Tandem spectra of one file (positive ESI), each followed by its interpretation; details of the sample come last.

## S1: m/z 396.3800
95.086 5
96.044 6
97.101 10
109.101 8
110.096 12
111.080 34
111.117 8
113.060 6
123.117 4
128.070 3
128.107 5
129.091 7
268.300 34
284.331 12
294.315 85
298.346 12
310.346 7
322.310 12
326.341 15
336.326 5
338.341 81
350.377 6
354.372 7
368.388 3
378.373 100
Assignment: Small ions: 111.117 C8H15+, 110.096 C7H12N+, 109.101 C8H13+, 97.101 C7H13+. RT 2537 s.

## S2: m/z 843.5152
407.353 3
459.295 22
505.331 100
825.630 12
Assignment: Best ion formula, uncertain: C46H77NaO10P+. RT 2596 s.

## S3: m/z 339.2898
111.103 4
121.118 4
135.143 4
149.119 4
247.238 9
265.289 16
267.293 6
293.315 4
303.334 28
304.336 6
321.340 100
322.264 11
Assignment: The ion is C21H39O3+. This scan alone may not settle the call. RT 2560 s.

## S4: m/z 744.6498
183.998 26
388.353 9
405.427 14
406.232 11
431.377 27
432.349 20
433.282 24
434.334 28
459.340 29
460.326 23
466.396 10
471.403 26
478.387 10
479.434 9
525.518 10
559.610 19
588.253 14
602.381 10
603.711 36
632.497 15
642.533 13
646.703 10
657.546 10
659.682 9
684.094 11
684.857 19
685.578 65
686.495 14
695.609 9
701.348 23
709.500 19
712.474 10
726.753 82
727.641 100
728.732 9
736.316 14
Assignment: Best ion formula, uncertain: C47H86NO5+. RT 2444 s.

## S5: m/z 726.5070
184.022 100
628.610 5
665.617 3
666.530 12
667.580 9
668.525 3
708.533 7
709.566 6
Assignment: Tentative formulas, best first: C40H73NO8P+, score 0.09. RT 2664 s.

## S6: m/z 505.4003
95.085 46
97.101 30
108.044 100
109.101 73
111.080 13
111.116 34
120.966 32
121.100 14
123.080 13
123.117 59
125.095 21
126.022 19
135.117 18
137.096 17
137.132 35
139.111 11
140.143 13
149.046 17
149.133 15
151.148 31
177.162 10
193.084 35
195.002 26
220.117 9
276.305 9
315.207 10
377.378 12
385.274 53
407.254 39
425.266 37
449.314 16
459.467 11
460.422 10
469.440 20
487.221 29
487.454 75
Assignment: Small ions: 151.148 C11H19+, 149.133 C11H17+, 140.143 C9H18N+, 137.132 C10H17+, 135.117 C10H15+, 123.117 C9H15+, 111.116 C8H15+, 109.101 C8H13+, 97.101 C7H13+, 95.085 C7H11+. RT 2630 s.

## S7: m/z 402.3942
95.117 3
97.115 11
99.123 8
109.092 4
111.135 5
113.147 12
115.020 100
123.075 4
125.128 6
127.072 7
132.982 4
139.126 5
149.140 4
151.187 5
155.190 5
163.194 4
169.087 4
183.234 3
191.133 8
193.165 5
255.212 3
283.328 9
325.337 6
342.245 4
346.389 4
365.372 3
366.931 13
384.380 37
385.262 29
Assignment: Best ion formula, uncertain: C24H52NO3+. RT 2298 s.

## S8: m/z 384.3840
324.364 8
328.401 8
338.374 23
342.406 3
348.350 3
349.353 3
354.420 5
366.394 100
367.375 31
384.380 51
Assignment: Best ion formula, uncertain: C24H50NO2+. Much of the strong signal is not assigned to this ion. RT 2321 s.

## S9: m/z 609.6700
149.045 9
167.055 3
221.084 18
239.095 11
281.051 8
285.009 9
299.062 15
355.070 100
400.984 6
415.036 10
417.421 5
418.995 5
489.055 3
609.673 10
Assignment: Likely siloxane background ion. Confidence 0.95. RT 2440 s.

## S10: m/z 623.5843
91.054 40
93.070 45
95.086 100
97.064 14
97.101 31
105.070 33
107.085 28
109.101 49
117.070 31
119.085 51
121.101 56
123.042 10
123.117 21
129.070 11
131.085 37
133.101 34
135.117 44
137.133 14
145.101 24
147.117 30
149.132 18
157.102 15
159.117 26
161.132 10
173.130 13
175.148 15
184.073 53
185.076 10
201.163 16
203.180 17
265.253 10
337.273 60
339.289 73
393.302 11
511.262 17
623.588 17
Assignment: Small ions: 161.132 C12H17+, 159.117 C12H15+, 157.102 C12H13+, 149.132 C11H17+, 147.117 C11H15+, 145.101 C11H13+, 137.133 C10H17+, 135.117 C10H15+, 133.101 C10H13+, 131.085 C10H11+, 129.070 C10H9+, 123.117 C9H15+, 121.101 C9H13+, 119.085 C9H11+, 117.070 C9H9+, 109.101 C8H13+, 107.085 C8H11+, 105.070 C8H9+, 97.101 C7H13+, 95.086 C7H11+, 93.070 C7H9+, 91.054 C7H7+. Often a marker: 91.054 (benzyl or tropylium); isomers are possible. RT 2471 s.

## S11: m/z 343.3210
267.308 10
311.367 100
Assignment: Best ion formula, uncertain: C21H43O3+. Much of the strong signal is not assigned to this ion. RT 2611 s.

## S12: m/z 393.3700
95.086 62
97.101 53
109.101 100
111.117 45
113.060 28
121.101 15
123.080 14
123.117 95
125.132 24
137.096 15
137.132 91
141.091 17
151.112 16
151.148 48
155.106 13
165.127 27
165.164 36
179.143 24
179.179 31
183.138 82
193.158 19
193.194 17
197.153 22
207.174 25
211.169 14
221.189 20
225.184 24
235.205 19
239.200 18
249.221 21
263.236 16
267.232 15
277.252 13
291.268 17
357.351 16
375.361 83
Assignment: Best ion formula, uncertain: C26H49O2+. Confidence 0.82. RT 2750 s.
Peaks:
375.361 C26H47O+ loss of H2O
357.351 C26H45+ loss of 2 H2O
291.268 C20H35O+
277.252 C19H33O+
267.232 C17H31O2+
263.236 C18H31O+
249.221 C17H29O+
239.200 C15H27O2+
235.205 C16H27O+
225.184 C14H25O2+
221.189 C15H25O+
211.169 C13H23O2+
207.174 C14H23O+
197.153 C12H21O2+
193.194 C14H25+
193.158 C13H21O+
183.138 C11H19O2+
179.179 C13H23+
179.143 C12H19O+
165.164 C12H21+
165.127 C11H17O+
155.106 C9H15O2+
151.148 C11H19+
151.112 C10H15O+
141.091 C8H13O2+
137.132 C10H17+
137.096 C9H13O+
125.132 C9H17+
123.117 C9H15+
123.080 C8H11O+
121.101 C9H13+
113.060 C6H9O2+
111.117 C8H15+
109.101 C8H13+
97.101 C7H13+
95.086 C7H11+

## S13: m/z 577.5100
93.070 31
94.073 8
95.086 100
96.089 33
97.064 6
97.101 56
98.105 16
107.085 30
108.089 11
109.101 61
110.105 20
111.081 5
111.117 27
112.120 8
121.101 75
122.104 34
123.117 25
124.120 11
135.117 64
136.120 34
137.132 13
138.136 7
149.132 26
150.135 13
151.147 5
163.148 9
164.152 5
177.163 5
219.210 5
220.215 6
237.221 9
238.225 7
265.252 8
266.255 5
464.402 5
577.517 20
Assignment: Small ions: 163.148 C12H19+, 149.132 C11H17+, 137.132 C10H17+, 135.117 C10H15+, 123.117 C9H15+, 121.101 C9H13+, 111.117 C8H15+, 109.101 C8H13+, 107.085 C8H11+, 97.101 C7H13+, 95.086 C7H11+, 93.070 C7H9+. RT 2671 s.

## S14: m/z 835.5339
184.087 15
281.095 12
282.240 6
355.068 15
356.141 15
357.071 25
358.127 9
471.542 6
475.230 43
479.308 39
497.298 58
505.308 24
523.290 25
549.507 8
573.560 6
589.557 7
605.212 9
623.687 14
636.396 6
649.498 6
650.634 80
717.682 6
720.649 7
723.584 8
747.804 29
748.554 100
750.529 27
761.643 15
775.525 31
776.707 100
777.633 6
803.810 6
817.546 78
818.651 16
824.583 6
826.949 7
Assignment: Best ion formula, uncertain: C43H80O13P+. This ion alone may not settle the call. Much of the strong signal is not assigned to this ion. RT 2654 s.

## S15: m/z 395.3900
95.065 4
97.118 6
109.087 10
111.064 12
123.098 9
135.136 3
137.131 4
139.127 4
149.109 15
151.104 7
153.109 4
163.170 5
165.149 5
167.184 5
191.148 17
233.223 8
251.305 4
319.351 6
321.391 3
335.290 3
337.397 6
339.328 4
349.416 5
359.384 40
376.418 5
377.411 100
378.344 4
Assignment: The ion is C26H51O2+. This scan alone may not settle the call. Much of the strong signal is not assigned to this ion. RT 2669 s.

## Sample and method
Source: Homo sapiens
MS platform: LTQ Orbitrap Velos
Material: primary lung fibroblasts
Treatment: mock infection (control)
Time: 48 h
Method: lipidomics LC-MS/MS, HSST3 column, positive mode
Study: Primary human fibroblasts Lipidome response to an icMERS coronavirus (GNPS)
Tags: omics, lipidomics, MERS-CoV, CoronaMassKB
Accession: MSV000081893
